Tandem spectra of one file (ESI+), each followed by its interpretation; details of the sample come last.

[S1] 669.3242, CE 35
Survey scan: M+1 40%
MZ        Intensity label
136.0752  999       C8H10NO+
195.1123  295       C10H15N2O2+
121.0644  195       C8H9O+
457.2078  153
447.2237  150
358.1760  146       C21H26O5+•
532.2381  135       C25H34N5O8+
429.2131  127
223.1068  114       C11H15N2O3+
475.2181  107
205.0966  94        C11H13N2O2+
138.0907  91        C8H12NO+
312.1543  91        C14H22N3O5+
91.0538   52        C7H7+
197.1280  51        C10H17N2O2+
294.1448  45
177.1020  45        C10H13N2O+
225.1230  44        C11H17N2O3+
Call: Tentative composition C33H45N6O9+. Observed at 4.2 min.
Structure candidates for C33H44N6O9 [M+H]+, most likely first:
- CC(C)CC(NC(=O)C1CCC(=O)N1)C(=O)NC(CO)C(=O)NC(Cc1ccc(O)cc1)C(=O)NCC(=O)NCCc1ccc(O)cc1 (in silico): 15%
- other: 85%

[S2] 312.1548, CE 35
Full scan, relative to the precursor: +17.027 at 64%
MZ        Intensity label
86.0961   999       C5H12N+
114.0545  336       C5H8NO2+
142.0494  129       C6H8NO3+
199.0708  116       C8H11N2O4+
74.0962   102       C4H12N+
171.0761  74        C7H11N2O3+
153.1162  62
152.9761  61
79.1040   55
87.8691   54
114.1279  53        C7H16N+
Call: Tentative composition C14H22N3O5+. Observed at 4.2 min.

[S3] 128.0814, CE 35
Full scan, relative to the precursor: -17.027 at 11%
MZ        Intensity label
128.0813  999       C5H10N3O+ (precursor)
57.0444   593       C2H5N2+ loss of C3H5NO
86.0596   550       C4H8NO+ loss of CH2N2
53.0354   210
68.9349   194
Call: Likely formula C5H9N3O ([M+H]+, ion C5H10N3O+). Observed at 4.2 min.

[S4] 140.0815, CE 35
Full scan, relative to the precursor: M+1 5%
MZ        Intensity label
70.0648   999       C4H8N+ loss of C2H2N2O
140.0814  176       C6H10N3O+ (precursor)
112.0865  53        C5H10N3+ loss of CO
Call: Likely formula C6H9N3O ([M+H]+, ion C6H10N3O+). Observed at 4.2 min.

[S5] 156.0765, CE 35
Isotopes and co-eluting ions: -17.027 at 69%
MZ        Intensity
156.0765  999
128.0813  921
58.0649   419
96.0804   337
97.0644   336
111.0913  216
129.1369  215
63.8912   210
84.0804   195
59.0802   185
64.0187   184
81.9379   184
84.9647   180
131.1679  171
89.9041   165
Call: Ion formula C6H10N3O2+; adduct and structure open. Observed at 4.2 min.

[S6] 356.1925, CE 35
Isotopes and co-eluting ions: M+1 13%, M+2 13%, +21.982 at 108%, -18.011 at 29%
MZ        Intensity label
126.0546  999       C6H8NO2+
98.0596   888       C5H8NO+
161.0916  695       C6H13N2O3+
70.0648   474       C4H8N+
296.2943  467
169.0966  339       C8H13N2O2+
197.0915  312       C9H13N2O3+
143.0811  240       C6H11N2O2+
72.0805   200       C4H10N+
86.0597   196       C4H8NO+
104.0700  183       C4H10NO2+
254.1145  160
74.0172   151
Call: Tentative composition C15H26N5O5+. Another ion of the same compound would help confirm this. Observed at 4.3 min.

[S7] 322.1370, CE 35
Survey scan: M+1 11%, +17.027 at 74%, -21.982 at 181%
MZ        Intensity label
322.1364  999       C13H21N3NaO5+ (precursor)
225.0840  193       C8H14N2NaO4+ loss of C5H7NO
113.0541  52
306.2739  48
268.8993  48
182.8231  48
148.0017  47
236.0025  44
Call: Tentative composition C13H21N3NaO5+. A better scan would help confirm this. Observed at 4.3 min.
Structure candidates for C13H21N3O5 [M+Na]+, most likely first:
- Pro-Pro-Ser, O=C(O)C(CO)NC(=O)C1CCCN1C(=O)C1CCCN1: 22%
- Pro-Ser-Pro, O=C(NC(CO)C(=O)N1CCCC1C(=O)O)C1CCCN1: 12%
- Ser-Pro-Pro, NC(CO)C(=O)N1CCCC1C(=O)N1CCCC1C(=O)O: 8%
- other: 58%

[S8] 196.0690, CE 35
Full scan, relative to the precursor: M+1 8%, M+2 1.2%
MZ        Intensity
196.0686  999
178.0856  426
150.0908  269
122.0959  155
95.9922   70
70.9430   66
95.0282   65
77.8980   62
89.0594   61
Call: Tentative composition C6H11N3NaO3+. Another ion of the same compound would help confirm this. Observed at 4.3 min.

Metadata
Organism or sample type: Homo sapiens
Acquired on: Obitrap ID-X Tribrid
Sample metadata: decomposition stage: Skeletonised; material: tibial bone; clinical group: deceased body donor; time: 790 days post-mortem; method: HILIC, positive ESI, metabolomics
Title: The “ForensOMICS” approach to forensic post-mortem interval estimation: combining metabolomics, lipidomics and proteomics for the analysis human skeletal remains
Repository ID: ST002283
